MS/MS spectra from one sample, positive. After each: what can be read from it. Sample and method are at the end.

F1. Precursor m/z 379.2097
  [379.2132,23%] (C17H27N6O4+ (precursor))
  [331.1959,15%]
  [235.1704,15%]
  [225.1098,100%] (C8H13N6O2+)
  [169.1038,15%]
  [155.0831,17%] (C7H11N2O2+)
  [141.0656,14%] (C6H9N2O2+)
  [137.0608,19%] (C8H9O2+)
  [117.0690,14%] (C9H9+)
  [105.0692,22%] (C8H9+)
  [95.0899,19%]
  [91.0528,25%] (C7H7+)
  [81.0746,13%]
  [79.0557,26%] (C6H7+)
Tentative composition C17H27N6O4+. The call may need more than this one scan. Estimated probability 0.58. Elutes at 3.5 min.
Possible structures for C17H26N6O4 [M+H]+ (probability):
- 39% Gly-Arg-Phe, NCC(=O)NC(CCCN=C(N)N)C(=O)NC(Cc1ccccc1)C(=O)O
- 61% not listed

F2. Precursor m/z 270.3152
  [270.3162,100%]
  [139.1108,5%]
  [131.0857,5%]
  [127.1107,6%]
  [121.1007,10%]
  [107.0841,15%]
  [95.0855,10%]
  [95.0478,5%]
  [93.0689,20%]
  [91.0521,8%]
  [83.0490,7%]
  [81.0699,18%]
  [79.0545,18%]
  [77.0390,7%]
Tentative composition C18H40N+. Elutes at 3.5 min.

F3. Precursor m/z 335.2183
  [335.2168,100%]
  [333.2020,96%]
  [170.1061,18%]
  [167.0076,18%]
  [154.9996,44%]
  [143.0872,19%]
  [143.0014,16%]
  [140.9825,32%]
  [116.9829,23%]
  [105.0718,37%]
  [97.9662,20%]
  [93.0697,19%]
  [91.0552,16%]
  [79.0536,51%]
Unassigned. Elutes at 3.5 min.

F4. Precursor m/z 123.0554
  [123.0555,100%] (C6H7N2O+ (precursor))
  [109.0554,2%]
  [107.0616,1%]
  [106.0255,1%]
  [106.0145,1%]
  [105.0500,2%]
  [99.9469,1%]
  [97.0502,2%]
  [96.0431,11%] (C5H6NO+ loss of HCN)
  [95.0601,2%]
  [90.9469,1%]
  [80.0496,51%] (C5H6N+ loss of HNCO)
  [78.0347,12%] (C5H4N+ loss of CH3NO)
Likely Nicotinamide, NC(=O)c1cccnc1 (C6H6N2O, [M+H]+). Likely class: Pyridines and derivatives. Estimated probability 0.90. Elutes at 3.6 min.
Possible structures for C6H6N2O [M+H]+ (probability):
- 90% Nicotinamide, NC(=O)c1cccnc1
- 10% not listed

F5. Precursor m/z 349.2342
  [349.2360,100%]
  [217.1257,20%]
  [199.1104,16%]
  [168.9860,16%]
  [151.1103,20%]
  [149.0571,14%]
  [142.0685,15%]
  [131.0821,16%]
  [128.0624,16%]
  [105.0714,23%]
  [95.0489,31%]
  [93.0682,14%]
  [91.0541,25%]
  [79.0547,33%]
Tentative composition C21H33O4+. This scan alone may not settle the call. Elutes at 3.6 min.

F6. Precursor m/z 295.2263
  [277.2180,37%] (C18H29O2+ loss of H2O)
  [151.1125,29%] (C10H15O+)
  [119.0855,17%] (C9H11+)
  [105.0707,27%] (C8H9+)
  [105.0434,28%]
  [95.0857,24%] (C7H11+)
  [95.0481,31%] (C6H7O+)
  [93.0699,49%] (C7H9+)
  [91.0539,37%] (C7H7+)
  [83.0854,14%] (C6H11+)
  [83.0490,39%] (C5H7O+)
  [81.0699,100%] (C6H9+)
  [81.0335,95%] (C5H5O+)
  [79.0543,83%] (C6H7+)
The ion is C18H31O3+. This scan alone may not settle the call. Estimated probability 0.97. Elutes at 3.7 min.

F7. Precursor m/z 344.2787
  [133.1014,15%] (C10H13+)
  [129.0688,18%] (C10H9+)
  [128.0633,14%]
  [119.0848,14%] (C9H11+)
  [117.0685,24%] (C9H9+)
  [109.1013,31%] (C8H13+)
  [105.0704,40%] (C8H9+)
  [105.0469,28%]
  [95.0860,26%] (C7H11+)
  [95.0495,17%] (C6H7O+)
  [93.0681,41%]
  [91.0527,71%] (C7H7+)
  [81.0695,100%] (C6H9+)
  [79.0543,54%] (C6H7+)
Ion C19H38NO4+, likely [M+NH4]+ of C19H34O4; structure open. Estimated probability 0.86. Elutes at 3.7 min.

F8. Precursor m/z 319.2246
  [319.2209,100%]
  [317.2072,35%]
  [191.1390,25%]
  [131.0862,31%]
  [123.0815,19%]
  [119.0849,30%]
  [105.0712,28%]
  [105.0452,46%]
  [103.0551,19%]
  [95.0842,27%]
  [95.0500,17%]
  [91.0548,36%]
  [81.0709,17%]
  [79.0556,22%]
Formula candidates: C15H31N2O5+ (score 0.11, explains 88%). By mass alone: 131.0862 C10H11+, 103.0551 C8H7+, 91.0548 C7H7+, 81.0709 C6H9+, 79.0556 C6H7+. Elutes at 3.7 min.

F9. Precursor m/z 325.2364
  [294.2098,9%]
  [293.2119,100%] (C18H29O3+ loss of CH4O)
  [177.1266,5%] (C12H17O+)
  [129.0711,5%] (C10H9+)
  [119.0880,5%]
  [107.0490,5%] (C7H7O+)
  [105.0689,11%] (C8H9+)
  [105.0451,9%]
  [95.0859,12%] (C7H11+)
  [95.0488,6%] (C6H7O+)
  [91.0550,7%] (C7H7+)
  [83.0852,6%] (C6H11+)
  [81.0695,17%] (C6H9+)
  [79.0544,16%] (C6H7+)
Ion C19H33O4+, likely [M+H]+ of C19H32O4; structure open. Likely class: Fatty Acyls. Estimated probability 0.85. Elutes at 3.7 min.

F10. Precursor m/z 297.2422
  [279.2299,32%] (C18H31O2+ loss of H2O)
  [109.1018,17%] (C8H13+)
  [107.0849,19%] (C8H11+)
  [105.0699,18%] (C8H9+)
  [105.0430,17%]
  [95.0849,63%] (C7H11+)
  [95.0494,24%] (C6H7O+)
  [93.0695,49%] (C7H9+)
  [91.0533,44%] (C7H7+)
  [83.0859,18%] (C6H11+)
  [83.0496,18%] (C5H7O+)
  [81.0702,100%] (C6H9+)
  [81.0346,24%] (C5H5O+)
  [79.0541,76%] (C6H7+)
The ion is C18H33O3+. This scan alone may not settle the call. Estimated probability 0.98. Elutes at 3.8 min.

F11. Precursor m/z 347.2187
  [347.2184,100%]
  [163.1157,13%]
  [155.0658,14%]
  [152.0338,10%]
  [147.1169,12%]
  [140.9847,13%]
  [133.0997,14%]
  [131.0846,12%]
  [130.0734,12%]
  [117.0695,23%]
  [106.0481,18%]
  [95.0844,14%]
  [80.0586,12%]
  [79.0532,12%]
The ion is C21H31O4+. This scan alone may not settle the call. Elutes at 3.8 min.

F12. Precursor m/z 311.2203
  [293.2094,100%] (C18H29O3+ loss of H2O)
  [149.1349,16%]
  [108.0616,17%]
  [108.0426,15%]
  [105.0682,20%]
  [95.0846,29%] (C7H11+)
  [93.0691,15%] (C7H9+)
  [92.0491,24%]
  [91.0537,42%] (C7H7+)
  [84.0893,16%]
  [83.0845,23%] (C6H11+)
  [81.0692,41%] (C6H9+)
  [81.0339,21%] (C5H5O+)
  [79.0557,45%] (C6H7+)
Tentative composition C18H31O4+. Estimated probability 0.60. Elutes at 3.8 min.

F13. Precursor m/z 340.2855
  [340.2891,29%]
  [299.2793,30%]
  [298.2746,64%] (C18H36NO2+ loss of C2H2O)
  [280.2620,67%] (C18H34NO+ loss of C2H4O2)
  [154.1233,37%] (C9H16NO+)
  [141.0755,35%]
  [123.0845,45%]
  [109.1024,69%] (C8H13+)
  [107.0864,31%] (C8H11+)
  [105.0451,38%]
  [93.0698,84%] (C7H9+)
  [91.0591,46%]
  [83.0865,32%] (C6H11+)
  [81.0700,100%] (C6H9+)
Tentative composition C20H38NO3+. Estimated probability 0.80. Elutes at 3.8 min.

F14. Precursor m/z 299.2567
  [280.2367,35%]
  [233.2295,24%]
  [169.1222,36%] (C10H17O2+)
  [129.0665,27%]
  [105.0704,31%] (C8H9+)
  [105.0416,23%]
  [104.0638,26%]
  [95.0858,83%] (C7H11+)
  [93.0713,33%] (C7H9+)
  [83.0852,34%] (C6H11+)
  [83.0481,22%] (C5H7O+)
  [81.0701,100%] (C6H9+)
  [79.0537,24%] (C6H7+)
  [77.0395,26%] (C6H5+)
Tentative composition C18H35O3+. Estimated probability 0.74. Elutes at 3.9 min.

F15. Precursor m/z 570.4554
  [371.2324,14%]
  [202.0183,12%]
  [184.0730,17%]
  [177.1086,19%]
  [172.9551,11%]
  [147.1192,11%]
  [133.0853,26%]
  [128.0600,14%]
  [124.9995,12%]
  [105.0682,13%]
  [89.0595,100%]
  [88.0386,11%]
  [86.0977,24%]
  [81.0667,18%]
By mass alone: 89.0595 C4H9O2+, 88.0386 C3H6NO2+, 86.0977 C5H12N+. Elutes at 3.9 min.

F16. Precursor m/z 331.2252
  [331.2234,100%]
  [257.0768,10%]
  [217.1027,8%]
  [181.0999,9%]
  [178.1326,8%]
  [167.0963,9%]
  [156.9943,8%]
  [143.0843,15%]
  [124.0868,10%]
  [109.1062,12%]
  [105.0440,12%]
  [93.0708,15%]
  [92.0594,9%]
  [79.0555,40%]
Tentative composition C21H31O3+. This scan alone may not settle the call. Elutes at 3.9 min.

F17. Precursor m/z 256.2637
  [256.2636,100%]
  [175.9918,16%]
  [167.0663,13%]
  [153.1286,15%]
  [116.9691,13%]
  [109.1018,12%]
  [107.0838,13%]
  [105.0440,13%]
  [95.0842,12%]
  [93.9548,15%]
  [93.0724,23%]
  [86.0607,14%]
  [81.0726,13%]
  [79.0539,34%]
The ion is C16H34NO+. Some main peaks are unassigned, so the spectrum may be mixed. Elutes at 4.0 min.

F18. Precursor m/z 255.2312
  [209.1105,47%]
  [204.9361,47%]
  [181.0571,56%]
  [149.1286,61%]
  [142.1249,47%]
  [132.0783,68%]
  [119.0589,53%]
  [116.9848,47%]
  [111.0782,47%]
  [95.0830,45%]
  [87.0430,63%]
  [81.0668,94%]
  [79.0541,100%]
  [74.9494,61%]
Tentative composition C16H31O2+. This scan alone may not settle the call. Some main peaks are unassigned, so the spectrum may be mixed. Elutes at 4.0 min.

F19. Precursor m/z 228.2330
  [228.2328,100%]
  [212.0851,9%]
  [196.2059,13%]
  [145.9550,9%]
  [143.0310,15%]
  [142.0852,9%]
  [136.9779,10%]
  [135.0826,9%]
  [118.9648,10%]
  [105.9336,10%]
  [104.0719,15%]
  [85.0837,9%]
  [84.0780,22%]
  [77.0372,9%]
Tentative composition C14H30NO+. This scan alone may not settle the call. Elutes at 4.0 min.

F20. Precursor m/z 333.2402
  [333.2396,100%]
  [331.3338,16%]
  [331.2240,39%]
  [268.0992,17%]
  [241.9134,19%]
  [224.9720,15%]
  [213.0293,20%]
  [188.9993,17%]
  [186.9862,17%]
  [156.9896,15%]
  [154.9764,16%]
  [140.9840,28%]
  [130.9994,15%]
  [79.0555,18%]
The ion is C19H34NaO3+. This ion alone may not settle the call. Some main peaks are unassigned, so the spectrum may be mixed. Elutes at 4.1 min.

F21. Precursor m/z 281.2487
  [135.1181,16%] (C10H15+)
  [133.1028,24%] (C10H13+)
  [123.0886,14%]
  [121.1020,19%] (C9H13+)
  [119.0837,22%]
  [105.0705,16%] (C8H9+)
  [104.0642,14%]
  [97.1015,17%] (C7H13+)
  [96.0807,13%]
  [95.0883,58%]
  [93.0687,31%] (C7H9+)
  [85.0660,34%] (C5H9O+)
  [83.0468,15%]
  [81.0699,100%] (C6H9+)
A weak lead: FA 18:2, C18H32O2, [M+H]+. Estimated probability 0.56. Elutes at 4.1 min.

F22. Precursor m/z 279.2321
  [251.9588,12%]
  [179.1436,10%] (C12H19O+)
  [175.1548,13%]
  [147.1211,10%]
  [120.0797,10%]
  [117.0663,9%]
  [107.0862,9%] (C8H11+)
  [105.0436,19%]
  [94.0715,9%]
  [93.0692,12%] (C7H9+)
  [81.0703,100%] (C6H9+)
  [81.0341,10%] (C5H5O+)
  [79.0552,16%] (C6H7+)
  [77.0391,9%] (C6H5+)
Tentative composition C18H31O2+. Estimated probability 0.87. Elutes at 4.1 min.

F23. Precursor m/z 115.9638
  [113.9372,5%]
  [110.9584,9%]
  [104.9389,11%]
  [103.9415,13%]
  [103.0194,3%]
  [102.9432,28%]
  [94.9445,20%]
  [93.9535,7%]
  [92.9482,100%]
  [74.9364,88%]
Reads as inorganic or metal-containing ion. Estimated probability 0.80. Elutes at 4.2 min.

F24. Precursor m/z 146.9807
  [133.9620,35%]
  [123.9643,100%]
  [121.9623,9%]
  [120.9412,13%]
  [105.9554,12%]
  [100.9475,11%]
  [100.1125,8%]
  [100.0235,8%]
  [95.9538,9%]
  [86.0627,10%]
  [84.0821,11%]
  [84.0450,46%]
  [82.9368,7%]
Reads as inorganic or metal-containing ion. This scan alone may not settle the call. Estimated probability 0.75. Elutes at 4.3 min.

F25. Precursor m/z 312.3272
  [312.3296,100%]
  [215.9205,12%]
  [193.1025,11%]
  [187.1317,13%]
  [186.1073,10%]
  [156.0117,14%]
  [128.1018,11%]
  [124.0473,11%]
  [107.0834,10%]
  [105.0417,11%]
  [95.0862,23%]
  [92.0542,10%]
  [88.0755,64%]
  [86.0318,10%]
Tentative composition C20H42NO+. This scan alone may not settle the call. Elutes at 4.4 min.

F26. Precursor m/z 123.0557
  [123.0556,100%] (C6H7N2O+ (precursor))
  [106.0266,2%]
  [96.0435,14%] (C5H6NO+ loss of HCN)
  [95.0455,1%]
  [82.9310,1%]
  [80.0495,59%] (C5H6N+ loss of HNCO)
  [79.9096,2%]
  [79.0410,2%]
  [78.0354,21%] (C5H4N+ loss of CH3NO)
Likely Nicotinamide, NC(=O)c1cccnc1 (C6H6N2O, [M+H]+). Likely class: Pyridines and derivatives. Estimated probability 0.90. Elutes at 4.4 min.
Possible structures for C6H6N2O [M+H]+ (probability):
- 90% Nicotinamide, NC(=O)c1cccnc1
- 10% not listed

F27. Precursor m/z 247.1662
  [247.1696,12%] (C12H19N6+ (precursor))
  [230.1470,7%]
  [217.1170,9%]
  [189.1068,5%]
  [163.0135,7%]
  [148.0950,14%]
  [144.0831,9%]
  [125.0939,8%]
  [124.0864,100%] (C6H10N3+)
  [107.0591,13%] (C6H7N2+)
  [105.0320,8%]
  [94.0226,7%]
The ion is C12H19N6+. This scan alone may not settle the call. Estimated probability 0.97. Elutes at 4.5 min.

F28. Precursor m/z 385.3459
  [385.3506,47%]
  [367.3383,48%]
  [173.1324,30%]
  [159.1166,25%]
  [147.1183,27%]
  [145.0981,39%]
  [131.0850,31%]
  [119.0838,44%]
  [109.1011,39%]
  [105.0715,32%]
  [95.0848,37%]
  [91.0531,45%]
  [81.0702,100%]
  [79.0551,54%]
By mass alone: 81.0702 C6H9+, 79.0551 C6H7+. Elutes at 4.5 min.

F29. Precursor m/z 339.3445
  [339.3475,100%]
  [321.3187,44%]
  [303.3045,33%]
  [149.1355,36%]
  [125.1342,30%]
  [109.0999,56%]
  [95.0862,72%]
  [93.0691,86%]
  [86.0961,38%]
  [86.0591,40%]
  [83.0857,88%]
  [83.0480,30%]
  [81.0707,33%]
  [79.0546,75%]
Tentative composition C22H44NO+. The selected precursor is its M+1 isotope peak. Estimated probability 0.53. Elutes at 4.6 min.

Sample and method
Organism or sample type: Mus musculus
Acquired on: maXis
Preparation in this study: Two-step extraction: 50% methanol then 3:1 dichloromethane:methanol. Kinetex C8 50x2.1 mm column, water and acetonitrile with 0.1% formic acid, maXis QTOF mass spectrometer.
Health: uninfected control
Material: heart tissue
Dataset: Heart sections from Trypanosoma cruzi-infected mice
